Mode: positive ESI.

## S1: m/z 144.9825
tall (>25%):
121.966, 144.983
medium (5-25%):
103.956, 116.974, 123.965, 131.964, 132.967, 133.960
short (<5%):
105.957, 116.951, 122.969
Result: Likely inorganic or metal-containing ion. Estimated probability 0.80. Retention 585 s.

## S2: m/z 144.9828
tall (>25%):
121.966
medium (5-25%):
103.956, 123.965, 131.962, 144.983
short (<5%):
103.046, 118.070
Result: Likely inorganic or metal-containing ion. Estimated probability 0.80. Retention 586 s.

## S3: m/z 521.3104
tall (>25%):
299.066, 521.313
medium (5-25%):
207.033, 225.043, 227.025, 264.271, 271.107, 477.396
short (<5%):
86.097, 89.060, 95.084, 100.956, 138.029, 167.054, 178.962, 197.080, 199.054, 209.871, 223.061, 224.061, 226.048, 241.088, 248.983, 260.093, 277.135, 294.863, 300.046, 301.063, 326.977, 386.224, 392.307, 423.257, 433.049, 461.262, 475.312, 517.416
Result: Likely siloxane background ion. A better scan would help confirm this. Estimated probability 0.93. Retention 586 s.

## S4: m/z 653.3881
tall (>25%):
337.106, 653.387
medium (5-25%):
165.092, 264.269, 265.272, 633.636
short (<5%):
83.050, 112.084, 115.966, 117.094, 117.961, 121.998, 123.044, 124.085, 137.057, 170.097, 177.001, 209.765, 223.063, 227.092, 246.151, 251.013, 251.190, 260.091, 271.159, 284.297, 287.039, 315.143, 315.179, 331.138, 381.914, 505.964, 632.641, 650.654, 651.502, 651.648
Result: Ion formula probably C35H57O11+. A better scan would help confirm this. Retention 580 s.

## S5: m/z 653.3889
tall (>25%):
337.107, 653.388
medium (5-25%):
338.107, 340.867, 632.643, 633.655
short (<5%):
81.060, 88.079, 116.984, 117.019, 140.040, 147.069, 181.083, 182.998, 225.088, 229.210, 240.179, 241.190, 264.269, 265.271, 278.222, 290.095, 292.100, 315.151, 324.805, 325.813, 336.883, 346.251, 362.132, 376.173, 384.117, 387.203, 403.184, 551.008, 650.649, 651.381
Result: Ion formula probably C35H57O11+. A better scan would help confirm this. Retention 587 s.

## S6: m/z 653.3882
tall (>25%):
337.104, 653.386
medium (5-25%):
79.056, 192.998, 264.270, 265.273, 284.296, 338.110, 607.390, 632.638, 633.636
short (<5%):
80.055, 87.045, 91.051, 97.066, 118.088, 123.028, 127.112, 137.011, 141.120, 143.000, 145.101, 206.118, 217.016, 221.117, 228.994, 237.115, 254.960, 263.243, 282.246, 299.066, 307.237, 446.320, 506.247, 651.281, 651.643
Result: Ion formula probably C35H57O11+. A better scan would help confirm this. Retention 579 s.

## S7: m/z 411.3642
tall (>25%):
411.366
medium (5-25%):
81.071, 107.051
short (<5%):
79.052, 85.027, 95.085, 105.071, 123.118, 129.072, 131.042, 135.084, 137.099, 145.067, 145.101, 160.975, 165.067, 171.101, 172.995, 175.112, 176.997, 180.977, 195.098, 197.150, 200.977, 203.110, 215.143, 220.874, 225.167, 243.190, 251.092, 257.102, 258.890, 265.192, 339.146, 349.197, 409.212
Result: Composition C29H47O+; not identified further. A better scan would help confirm this. Retention 579 s.

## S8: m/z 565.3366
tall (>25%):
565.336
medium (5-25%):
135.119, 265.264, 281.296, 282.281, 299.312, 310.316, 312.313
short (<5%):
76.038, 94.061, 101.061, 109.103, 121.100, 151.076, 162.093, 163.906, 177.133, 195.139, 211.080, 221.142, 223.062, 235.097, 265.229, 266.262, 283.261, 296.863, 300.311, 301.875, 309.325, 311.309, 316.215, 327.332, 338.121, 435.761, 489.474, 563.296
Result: Low-mass fragments fit 109.103 C8H13+, 101.061 C5H9O2+, 76.038 C2H6NO2+. Formula: undetermined. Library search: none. Retention 584 s.

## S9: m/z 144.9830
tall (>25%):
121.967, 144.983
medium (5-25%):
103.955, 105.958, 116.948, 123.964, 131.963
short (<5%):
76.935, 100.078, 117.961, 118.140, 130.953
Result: Likely inorganic or metal-containing ion. Estimated probability 0.80. Retention 587 s.

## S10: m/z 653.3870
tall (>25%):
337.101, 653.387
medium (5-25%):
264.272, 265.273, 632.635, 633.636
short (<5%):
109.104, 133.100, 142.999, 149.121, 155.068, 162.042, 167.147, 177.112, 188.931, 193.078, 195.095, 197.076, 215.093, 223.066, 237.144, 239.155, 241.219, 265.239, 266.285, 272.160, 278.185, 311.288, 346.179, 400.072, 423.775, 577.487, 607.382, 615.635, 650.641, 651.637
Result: Ion formula probably C35H57O11+. A better scan would help confirm this. Retention 582 s.

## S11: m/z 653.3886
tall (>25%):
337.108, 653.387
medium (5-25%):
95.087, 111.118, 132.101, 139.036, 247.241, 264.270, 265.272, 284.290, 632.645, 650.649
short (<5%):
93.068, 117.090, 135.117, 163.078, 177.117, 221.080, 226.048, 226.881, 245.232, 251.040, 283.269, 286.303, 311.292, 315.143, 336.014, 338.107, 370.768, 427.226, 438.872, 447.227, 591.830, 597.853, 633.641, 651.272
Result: Ion formula probably C35H57O11+. A better scan would help confirm this. Retention 578 s.

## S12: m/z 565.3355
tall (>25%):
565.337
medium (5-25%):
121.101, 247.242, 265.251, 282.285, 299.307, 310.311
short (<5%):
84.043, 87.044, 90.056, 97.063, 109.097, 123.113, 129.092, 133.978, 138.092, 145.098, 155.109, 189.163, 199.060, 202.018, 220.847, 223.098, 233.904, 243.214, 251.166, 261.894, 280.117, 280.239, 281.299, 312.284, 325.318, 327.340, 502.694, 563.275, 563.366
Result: Low-mass fragments fit 138.092 C8H12NO+, 129.092 C7H13O2+, 90.056 C3H8NO2+, 87.044 C4H7O2+. Formula: undetermined. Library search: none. Retention 585 s.

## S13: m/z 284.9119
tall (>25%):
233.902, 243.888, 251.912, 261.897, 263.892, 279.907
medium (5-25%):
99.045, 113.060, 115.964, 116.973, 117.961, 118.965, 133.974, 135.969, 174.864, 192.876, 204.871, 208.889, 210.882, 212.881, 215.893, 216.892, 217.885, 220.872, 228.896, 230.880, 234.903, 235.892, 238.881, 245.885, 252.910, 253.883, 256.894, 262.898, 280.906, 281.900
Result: Likely inorganic or metal-containing ion. Estimated probability 0.80. Retention 581 s.

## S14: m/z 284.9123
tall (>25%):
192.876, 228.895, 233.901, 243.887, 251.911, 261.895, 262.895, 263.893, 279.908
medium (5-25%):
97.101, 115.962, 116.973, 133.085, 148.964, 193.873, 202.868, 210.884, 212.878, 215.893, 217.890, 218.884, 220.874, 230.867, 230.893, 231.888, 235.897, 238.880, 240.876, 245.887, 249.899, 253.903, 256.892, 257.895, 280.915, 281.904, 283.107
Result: Likely inorganic or metal-containing ion. Estimated probability 0.80. Retention 579 s.

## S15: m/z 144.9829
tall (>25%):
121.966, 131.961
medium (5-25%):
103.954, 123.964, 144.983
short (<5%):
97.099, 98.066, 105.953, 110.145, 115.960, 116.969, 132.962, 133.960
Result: Likely inorganic or metal-containing ion. Estimated probability 0.80. Retention 585 s.

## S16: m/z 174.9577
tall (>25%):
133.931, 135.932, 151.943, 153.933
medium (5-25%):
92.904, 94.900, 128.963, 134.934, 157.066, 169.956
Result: Likely inorganic or metal-containing ion. Estimated probability 0.80. Retention 581 s.

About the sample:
Sample origin: Homo sapiens
Mass spectrometer: maXis
Study design: Fecal metabolomics of infants, comparing those who responded to rotavirus vaccine with those who did not. Stool extracts were profiled by untargeted LC-MS/MS alongside blanks and pooled QC samples.
Sample metadata: treatment: antibiotic use: Never; clinical group: rotavirus vaccine responder; cesarean delivery: No; material: stool; extract: 90% ethanol
Project: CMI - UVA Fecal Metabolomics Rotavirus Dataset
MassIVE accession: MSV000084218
